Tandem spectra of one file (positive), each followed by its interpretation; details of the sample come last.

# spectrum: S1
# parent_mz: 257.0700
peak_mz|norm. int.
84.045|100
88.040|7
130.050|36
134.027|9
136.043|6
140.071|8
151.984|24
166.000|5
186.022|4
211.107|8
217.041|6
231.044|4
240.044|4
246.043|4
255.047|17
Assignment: Low-mass fragments fit 140.071 C7H10NO2+, 130.050 C5H8NO3+, 88.040 C3H6NO2+, 84.045 C4H6NO+. Possible markers: 84.045 (glutamate or glutamine fragment). Formula candidates: C9H13N4O3S+ 0.47. RT 69 s.

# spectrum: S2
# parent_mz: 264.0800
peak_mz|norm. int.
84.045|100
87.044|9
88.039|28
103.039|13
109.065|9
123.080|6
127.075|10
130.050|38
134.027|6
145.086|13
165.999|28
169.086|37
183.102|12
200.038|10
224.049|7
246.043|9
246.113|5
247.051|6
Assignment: Low-mass fragments fit 123.080 C8H11O+, 109.065 C7H9O+, 84.045 C4H6NO+. Possible markers: 84.045 (glutamate or glutamine fragment). RT 147 s.

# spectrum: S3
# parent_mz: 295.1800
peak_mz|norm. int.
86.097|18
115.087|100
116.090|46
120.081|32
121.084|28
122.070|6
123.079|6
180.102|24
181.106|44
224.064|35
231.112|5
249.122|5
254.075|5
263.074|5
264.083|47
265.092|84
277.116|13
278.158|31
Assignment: Low-mass fragments fit 120.081 C8H10N+, 115.087 C5H11N2O+, 86.097 C5H12N+. Possible markers: 120.081 (phenylalanine immonium), 86.097 (leucine or isoleucine immonium). RT 152 s.

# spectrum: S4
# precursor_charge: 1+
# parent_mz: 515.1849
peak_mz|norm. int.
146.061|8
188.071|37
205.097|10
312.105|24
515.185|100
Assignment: Ion C20H32N2NaO12+, likely [M+Na]+ of C20H32N2O12; structure open. This ion alone may not settle the call. Estimated probability 0.84. RT 152 s.
Annotated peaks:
- 146.061 C9H8NO+
- 188.071 C11H10NO2+
- 205.097 C11H13N2O2+
- 312.105 C12H19NNaO7+
- 515.185 C20H32N2NaO12+ (precursor)

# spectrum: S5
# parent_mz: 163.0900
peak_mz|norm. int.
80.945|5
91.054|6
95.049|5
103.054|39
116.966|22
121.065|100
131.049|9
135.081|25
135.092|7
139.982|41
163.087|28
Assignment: Unknown. RT 178 s.

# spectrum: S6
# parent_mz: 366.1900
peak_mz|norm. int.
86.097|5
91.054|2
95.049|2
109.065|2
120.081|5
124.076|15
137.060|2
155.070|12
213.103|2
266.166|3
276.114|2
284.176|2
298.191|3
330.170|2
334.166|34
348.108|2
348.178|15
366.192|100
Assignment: Low-mass fragments fit 155.070 C8H11O3+, 124.076 C7H10NO+, 120.081 C8H10N+, 109.065 C7H9O+, 95.049 C6H7O+, 91.054 C7H7+, 86.097 C5H12N+. RT 181 s.

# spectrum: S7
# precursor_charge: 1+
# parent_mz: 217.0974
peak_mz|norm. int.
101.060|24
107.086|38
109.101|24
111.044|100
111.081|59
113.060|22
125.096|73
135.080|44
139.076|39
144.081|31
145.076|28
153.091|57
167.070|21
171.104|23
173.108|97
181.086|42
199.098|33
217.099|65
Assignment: Losses from the precursor: CO2 to 173.108. Formula candidates: C12H13N2O2+ 0.76. Assuming C12H13N2O2+: fragments: 173.108 C11H13N2+, 145.076 C9H9N2+, 144.081 C10H10N+, 139.076 C8H11O2+, 135.080 C9H11O+, 113.060 C6H9O2+, 111.044 C6H7O2+, 107.086 C8H11+, 101.060 C5H9O2+. RT 223 s.

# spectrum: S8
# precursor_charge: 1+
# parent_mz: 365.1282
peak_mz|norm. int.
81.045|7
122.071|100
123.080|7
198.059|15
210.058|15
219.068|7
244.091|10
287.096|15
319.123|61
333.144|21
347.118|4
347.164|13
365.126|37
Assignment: Losses from the precursor: CH2O2 to 319.123. Formula candidates: C14H15F2N8O2+ 0.66; C16H21N4O4S+ 0.34. The first would be C14H14F2N8O2 as [M+H]+. Assuming C14H15F2N8O2+: peaks explained: 347.118 C14H13F2N8O+, 319.123 C13H13F2N8+, 210.058 C8H6F2N5+, 198.059 C7H6F2N5+, 122.071 C6H8N3+, 81.045 C4H5N2+. RT 224 s.

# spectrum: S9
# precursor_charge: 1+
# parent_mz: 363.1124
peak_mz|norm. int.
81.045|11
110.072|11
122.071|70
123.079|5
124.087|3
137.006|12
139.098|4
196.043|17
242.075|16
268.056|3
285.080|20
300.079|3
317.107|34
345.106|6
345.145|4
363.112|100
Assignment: Ion formula probably C16H19N4O4S+. Estimated probability 0.85. RT 225 s.
Candidates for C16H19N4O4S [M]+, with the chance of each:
- Cc1ncc(C[n+]2csc(CCOC(=O)C=CC(=O)O)c2C)c(N)n1 (in silico) 0.18
- something else 0.82
Annotated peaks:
- 81.045 C4H5N2+
- 110.072 C5H8N3+
- 122.071 C6H8N3+
- 124.087 C6H10N3+
- 137.006 C7H5OS+
- 139.098 C6H11N4+
- 196.043 C9H10NO2S+
- 242.075 C13H12N3S+
- 285.080 C14H13N4OS+
- 317.107 C15H17N4O2S+
- 363.112 C16H19N4O4S+ (precursor)

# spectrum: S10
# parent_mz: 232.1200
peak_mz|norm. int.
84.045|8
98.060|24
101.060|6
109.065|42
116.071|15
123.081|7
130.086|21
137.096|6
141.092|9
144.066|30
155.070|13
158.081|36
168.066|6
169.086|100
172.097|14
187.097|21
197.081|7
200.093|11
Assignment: Low-mass fragments fit 172.097 C8H14NO3+, 169.086 C9H13O3+, 158.081 C7H12NO3+, 155.070 C8H11O3+, 144.066 C6H10NO3+, 141.092 C8H13O2+, 137.096 C9H13O+, 130.086 C6H12NO2+, 123.081 C8H11O+, 116.071 C5H10NO2+, 109.065 C7H9O+, 101.060 C5H9O2+, 98.060 C5H8NO+, 84.045 C4H6NO+. RT 228 s.

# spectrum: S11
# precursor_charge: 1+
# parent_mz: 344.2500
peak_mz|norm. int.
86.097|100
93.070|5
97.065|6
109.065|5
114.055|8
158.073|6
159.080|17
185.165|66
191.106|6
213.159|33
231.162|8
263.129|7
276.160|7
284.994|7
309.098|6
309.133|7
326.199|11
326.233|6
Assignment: Low-mass fragments fit 114.055 C5H8NO2+, 109.065 C7H9O+, 97.065 C6H9O+, 93.070 C7H9+, 86.097 C5H12N+. Possible markers: 86.097 (leucine or isoleucine immonium). RT 260 s.

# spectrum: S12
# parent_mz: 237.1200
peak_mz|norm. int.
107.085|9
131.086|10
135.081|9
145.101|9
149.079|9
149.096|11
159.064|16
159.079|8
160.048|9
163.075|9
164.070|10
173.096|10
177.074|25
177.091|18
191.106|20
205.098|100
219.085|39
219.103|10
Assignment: Low-mass fragments fit 107.085 C8H11+. RT 278 s.

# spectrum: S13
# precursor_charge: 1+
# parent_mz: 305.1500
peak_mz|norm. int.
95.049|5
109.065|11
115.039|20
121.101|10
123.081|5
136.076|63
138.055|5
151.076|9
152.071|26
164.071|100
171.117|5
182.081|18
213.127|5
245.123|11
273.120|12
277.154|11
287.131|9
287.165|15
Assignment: Ion formula probably C16H21N2O4+. Estimated probability 0.87. RT 292 s.
Annotated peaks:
- 95.049 C6H7O+
- 109.065 C7H9O+
- 115.039 C5H7O3+
- 121.101 C9H13+
- 123.081 C8H11O+
- 136.076 C8H10NO+
- 138.055 C7H8NO2+
- 151.076 C9H11O2+
- 152.071 C8H10NO2+
- 164.071 C9H10NO2+
- 171.117 C13H15+
- 182.081 C9H12NO3+
- 213.127 C15H17O+
- 277.154 C15H21N2O3+

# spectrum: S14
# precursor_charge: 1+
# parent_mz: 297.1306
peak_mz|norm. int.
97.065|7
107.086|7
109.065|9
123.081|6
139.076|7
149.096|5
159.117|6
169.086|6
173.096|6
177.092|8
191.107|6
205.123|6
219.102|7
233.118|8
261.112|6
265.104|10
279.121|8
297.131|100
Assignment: Ion formula probably C13H22NaO6+. This spectrum alone may not be enough to confirm it. Estimated probability 0.52. RT 301 s.
Annotated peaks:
- 97.065 C6H9O+
- 107.086 C8H11+
- 109.065 C7H9O+
- 123.081 C8H11O+
- 139.076 C8H11O2+
- 149.096 C10H13O+
- 159.117 C12H15+
- 169.086 C9H13O3+
- 173.096 C12H13O+
- 177.092 C11H13O2+
- 191.107 C12H15O2+
- 205.123 C13H17O2+
- 219.102 C13H15O3+
- 265.104 C12H18NaO5+
- 279.121 C13H20NaO5+
- 297.131 C13H22NaO6+ (precursor)

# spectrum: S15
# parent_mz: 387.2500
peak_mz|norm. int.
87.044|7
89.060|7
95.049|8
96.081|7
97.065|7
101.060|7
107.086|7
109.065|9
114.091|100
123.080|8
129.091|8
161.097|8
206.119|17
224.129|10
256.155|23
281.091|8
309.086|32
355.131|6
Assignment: Ion C19H35N2O6+, likely [M+H]+ of C19H34N2O6; structure open. A better scan would help confirm this. Estimated probability 0.78. RT 327 s.
Annotated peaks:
- 87.044 C4H7O2+
- 89.060 C4H9O2+
- 95.049 C6H7O+
- 96.081 C6H10N+
- 97.065 C6H9O+
- 101.060 C5H9O2+
- 107.086 C8H11+
- 109.065 C7H9O+
- 114.091 C6H12NO+
- 123.080 C8H11O+
- 129.091 C7H13O2+
- 161.097 C11H13O+
- 206.119 C12H16NO2+
- 224.129 C12H18NO3+
- 256.155 C13H22NO4+

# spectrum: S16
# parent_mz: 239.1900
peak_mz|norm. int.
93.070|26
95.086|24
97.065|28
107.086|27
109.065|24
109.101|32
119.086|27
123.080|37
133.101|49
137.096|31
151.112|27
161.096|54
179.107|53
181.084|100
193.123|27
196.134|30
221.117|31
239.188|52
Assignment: No confident match or formula. RT 331 s.

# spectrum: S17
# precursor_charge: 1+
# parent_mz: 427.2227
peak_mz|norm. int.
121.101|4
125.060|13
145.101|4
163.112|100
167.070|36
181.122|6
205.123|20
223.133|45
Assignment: Low-mass fragments fit 167.070 C9H11O3+, 163.112 C11H15O+, 125.060 C7H9O2+. RT 333 s.

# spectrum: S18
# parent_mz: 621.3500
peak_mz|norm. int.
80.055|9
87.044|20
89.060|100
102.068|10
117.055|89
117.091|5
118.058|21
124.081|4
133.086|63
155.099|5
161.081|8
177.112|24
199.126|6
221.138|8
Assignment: Low-mass fragments fit 161.081 C7H13O4+, 133.086 C6H13O3+, 117.055 C5H9O3+, 89.060 C4H9O2+, 87.044 C4H7O2+. Possible markers: 133.086 (polyethylene glycol unit), 89.060 (polyethylene glycol unit). RT 354 s.

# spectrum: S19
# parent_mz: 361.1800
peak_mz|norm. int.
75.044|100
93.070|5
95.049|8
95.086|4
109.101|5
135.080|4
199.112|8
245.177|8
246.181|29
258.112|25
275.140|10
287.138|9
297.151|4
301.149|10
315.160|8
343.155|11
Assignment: Low-mass fragments fit 95.049 C6H7O+, 75.044 C3H7O2+. Formula candidates: C24H25O3+ 0.20. RT 358 s.

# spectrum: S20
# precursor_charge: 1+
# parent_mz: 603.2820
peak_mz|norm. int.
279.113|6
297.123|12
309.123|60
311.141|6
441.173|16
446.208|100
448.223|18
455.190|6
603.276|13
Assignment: Ion formula probably C33H39N4O7+. Class: Tetrapyrroles and derivatives. Estimated probability 0.73. RT 371 s.
Annotated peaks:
- 279.113 C17H15N2O2+
- 297.123 C17H17N2O3+
- 309.123 C18H17N2O3+
- 441.173 C31H23NO2+•
- 446.208 C26H28N3O4+
- 448.223 C26H30N3O4+
- 603.276 C33H39N4O7+ (precursor)

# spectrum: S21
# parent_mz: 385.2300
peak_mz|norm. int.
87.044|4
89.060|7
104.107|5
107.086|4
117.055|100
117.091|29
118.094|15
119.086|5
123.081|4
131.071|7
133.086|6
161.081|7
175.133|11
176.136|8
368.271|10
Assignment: Low-mass fragments fit 161.081 C7H13O4+, 133.086 C6H13O3+, 131.071 C6H11O3+, 117.091 C6H13O2+, 117.055 C5H9O3+, 89.060 C4H9O2+. RT 373 s.

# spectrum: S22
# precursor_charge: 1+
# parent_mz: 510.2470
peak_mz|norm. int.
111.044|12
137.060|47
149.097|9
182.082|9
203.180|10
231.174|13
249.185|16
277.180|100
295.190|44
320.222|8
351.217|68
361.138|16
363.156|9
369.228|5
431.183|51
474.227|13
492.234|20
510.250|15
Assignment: Losses from the precursor: 2 H2O to 474.227. Low-mass fragments fit 137.060 C8H9O2+, 111.044 C6H7O2+. RT 402 s.

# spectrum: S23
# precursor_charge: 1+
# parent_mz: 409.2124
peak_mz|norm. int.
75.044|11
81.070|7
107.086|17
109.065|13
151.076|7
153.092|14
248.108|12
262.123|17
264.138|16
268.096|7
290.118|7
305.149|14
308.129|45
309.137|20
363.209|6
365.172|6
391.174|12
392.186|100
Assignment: Ion C24H29N2O4+, likely [M+H]+ of C24H28N2O4; structure open. Estimated probability 0.84. RT 413 s.
Annotated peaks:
- 75.044 C3H7O2+
- 81.070 C6H9+
- 107.086 C8H11+
- 109.065 C7H9O+
- 151.076 C9H11O2+
- 153.092 C9H13O2+
- 248.108 C17H14NO+
- 262.123 C18H16NO+
- 264.138 C18H18NO+
- 290.118 C19H16NO2+
- 308.129 C19H18NO3+
- 309.137 C19H19NO3+•
- 392.186 C24H26NO4+

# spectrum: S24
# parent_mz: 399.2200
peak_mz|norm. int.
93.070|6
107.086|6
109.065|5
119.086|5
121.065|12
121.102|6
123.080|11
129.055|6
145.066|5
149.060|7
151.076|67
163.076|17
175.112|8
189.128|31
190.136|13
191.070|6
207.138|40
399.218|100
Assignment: Formula candidates: C21H35O5S+ 0.87. Assuming C21H35O5S+: main product ions: 207.138 C13H19O2+, 191.070 C11H11O3+, 189.128 C13H17O+, 175.112 C12H15O+, 163.076 C10H11O2+, 151.076 C9H11O2+, 149.060 C9H9O2+, 145.066 C10H9O+, 129.055 C6H9O3+, 123.080 C8H11O+, 121.102 C9H13+, 121.065 C8H9O+, 119.086 C9H11+, 109.065 C7H9O+, 107.086 C8H11+, 93.070 C7H9+. RT 444 s.

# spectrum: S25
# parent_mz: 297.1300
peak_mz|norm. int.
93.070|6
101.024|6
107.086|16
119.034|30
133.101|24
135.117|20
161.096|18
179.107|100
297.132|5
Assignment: Low-mass fragments fit 135.117 C10H15+, 133.101 C10H13+, 119.034 C4H7O4+, 107.086 C8H11+, 101.024 C4H5O3+, 93.070 C7H9+. RT 450 s.

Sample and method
Organism or sample type: Pseudo-nitzschia galaxiae
MS platform: Q-Exactive
Run details: extract: unfiltered; material: culture dissolved organic matter
Title: Pseudonitzschia Metabolomes
Accession: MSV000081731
